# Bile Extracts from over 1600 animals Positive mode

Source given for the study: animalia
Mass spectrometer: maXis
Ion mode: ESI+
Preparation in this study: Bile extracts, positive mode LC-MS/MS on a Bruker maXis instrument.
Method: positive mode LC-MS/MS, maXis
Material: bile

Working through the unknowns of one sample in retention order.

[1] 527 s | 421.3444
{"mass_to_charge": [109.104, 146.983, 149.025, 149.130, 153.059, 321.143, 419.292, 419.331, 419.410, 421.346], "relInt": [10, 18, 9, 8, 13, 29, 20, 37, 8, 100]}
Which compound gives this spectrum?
No annotation.

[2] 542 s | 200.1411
{"mass_to_charge": [143.068, 156.077, 157.086, 158.093, 170.097, 171.064, 171.106, 172.103, 175.068, 200.141], "relInt": [3, 5, 10, 3, 78, 4, 43, 11, 5, 100], "ion": ["", "", "", "", "C12H12N+", "", "", "", "", "C14H18N+ precursor"]}
Best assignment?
Ion C14H18N+, likely [M+H]+ of C14H17N; structure open. This scan alone may not settle the call.

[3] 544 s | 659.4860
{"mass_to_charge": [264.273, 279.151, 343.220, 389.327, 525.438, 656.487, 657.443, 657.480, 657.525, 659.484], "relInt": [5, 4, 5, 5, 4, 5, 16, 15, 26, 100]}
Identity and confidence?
No annotation.

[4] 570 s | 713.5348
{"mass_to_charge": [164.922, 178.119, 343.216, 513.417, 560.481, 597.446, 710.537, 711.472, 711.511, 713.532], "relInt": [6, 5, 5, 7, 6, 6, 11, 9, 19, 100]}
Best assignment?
Unknown.

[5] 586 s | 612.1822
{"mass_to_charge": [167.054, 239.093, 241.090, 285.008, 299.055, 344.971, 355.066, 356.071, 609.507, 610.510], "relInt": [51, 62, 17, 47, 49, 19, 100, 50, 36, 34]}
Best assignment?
Reads as siloxane background ion.

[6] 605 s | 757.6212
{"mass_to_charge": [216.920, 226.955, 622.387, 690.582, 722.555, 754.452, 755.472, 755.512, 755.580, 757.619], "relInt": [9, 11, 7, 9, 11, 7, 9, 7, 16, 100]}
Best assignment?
Best ion formula, uncertain: C43H86N2O6P+. This scan alone may not settle the call.

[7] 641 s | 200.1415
{"mass_to_charge": [119.078, 130.062, 143.071, 157.091, 158.056, 158.086, 170.097, 171.105, 172.105, 200.143], "relInt": [6, 5, 7, 7, 5, 6, 69, 42, 13, 100], "ion": ["", "", "", "", "", "", "C12H12N+", "", "", "C14H18N+ precursor"]}
What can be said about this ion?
Ion C14H18N+, likely [M+H]+ of C14H17N; structure open. This scan alone may not settle the call.

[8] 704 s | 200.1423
{"mass_to_charge": [143.071, 157.087, 158.066, 158.104, 170.098, 171.104, 172.058, 172.099, 184.106, 200.143], "relInt": [7, 9, 5, 11, 65, 39, 5, 10, 6, 100], "ion": ["", "", "", "", "C12H12N+", "", "", "", "", "C14H18N+ precursor"]}
Identity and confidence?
Best ion formula, uncertain: C14H18N+.
Candidates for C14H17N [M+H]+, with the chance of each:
  6-butan-2-yl-2-methylquinoline, CCC(C)c1ccc2nc(C)ccc2c1 (0.06)
  2-butan-2-yl-4-methylquinoline, CCC(C)c1cc(C)c2ccccc2n1 (0.06)
  other (0.88)

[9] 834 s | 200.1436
{"mass_to_charge": [143.076, 157.093, 158.062, 158.092, 168.083, 170.098, 171.105, 172.111, 175.059, 200.144], "relInt": [7, 8, 3, 3, 6, 78, 62, 7, 10, 100], "ion": ["", "", "", "", "", "C12H12N+", "", "", "", "C14H18N+ precursor"]}
Best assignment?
Best ion formula, uncertain: C14H18N+. This scan alone may not settle the call.
